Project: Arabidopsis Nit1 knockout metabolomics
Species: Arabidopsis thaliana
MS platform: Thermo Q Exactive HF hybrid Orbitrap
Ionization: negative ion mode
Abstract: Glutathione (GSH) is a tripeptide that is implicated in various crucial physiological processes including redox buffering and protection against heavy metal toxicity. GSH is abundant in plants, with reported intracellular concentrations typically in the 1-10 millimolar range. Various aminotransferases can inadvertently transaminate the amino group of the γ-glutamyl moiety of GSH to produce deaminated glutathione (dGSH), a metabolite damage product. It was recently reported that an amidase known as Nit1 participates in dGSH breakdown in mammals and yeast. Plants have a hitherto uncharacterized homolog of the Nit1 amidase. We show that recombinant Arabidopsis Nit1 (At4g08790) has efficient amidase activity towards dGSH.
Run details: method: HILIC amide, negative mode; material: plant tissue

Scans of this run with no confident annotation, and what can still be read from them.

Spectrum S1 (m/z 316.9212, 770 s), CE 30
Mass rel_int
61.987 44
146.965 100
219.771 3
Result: Reads as salt cluster ion (N4O12Na3-).

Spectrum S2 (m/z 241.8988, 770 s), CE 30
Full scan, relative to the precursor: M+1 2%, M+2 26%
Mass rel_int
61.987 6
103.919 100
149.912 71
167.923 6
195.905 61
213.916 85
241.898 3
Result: Reads as inorganic or metal-containing ion.

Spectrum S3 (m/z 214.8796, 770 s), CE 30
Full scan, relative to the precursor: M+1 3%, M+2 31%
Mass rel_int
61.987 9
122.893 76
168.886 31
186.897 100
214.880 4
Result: Reads as inorganic or metal-containing ion.

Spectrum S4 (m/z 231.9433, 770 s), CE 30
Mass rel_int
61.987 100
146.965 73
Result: Reads as inorganic or metal-containing ion.

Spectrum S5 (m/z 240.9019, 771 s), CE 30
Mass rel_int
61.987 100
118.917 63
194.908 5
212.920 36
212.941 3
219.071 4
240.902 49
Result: Reads as inorganic or metal-containing ion.

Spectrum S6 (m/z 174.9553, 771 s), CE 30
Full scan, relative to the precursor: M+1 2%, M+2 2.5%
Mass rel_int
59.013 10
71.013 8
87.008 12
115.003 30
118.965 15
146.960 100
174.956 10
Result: Reads as inorganic or metal-containing ion.

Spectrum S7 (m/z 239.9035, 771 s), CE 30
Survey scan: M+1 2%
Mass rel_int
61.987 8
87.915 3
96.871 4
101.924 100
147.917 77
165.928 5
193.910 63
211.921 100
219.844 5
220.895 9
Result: Reads as inorganic or metal-containing ion.

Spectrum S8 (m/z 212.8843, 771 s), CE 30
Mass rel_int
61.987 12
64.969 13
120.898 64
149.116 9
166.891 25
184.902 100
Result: Reads as inorganic or metal-containing ion. The spectrum may be mixed.
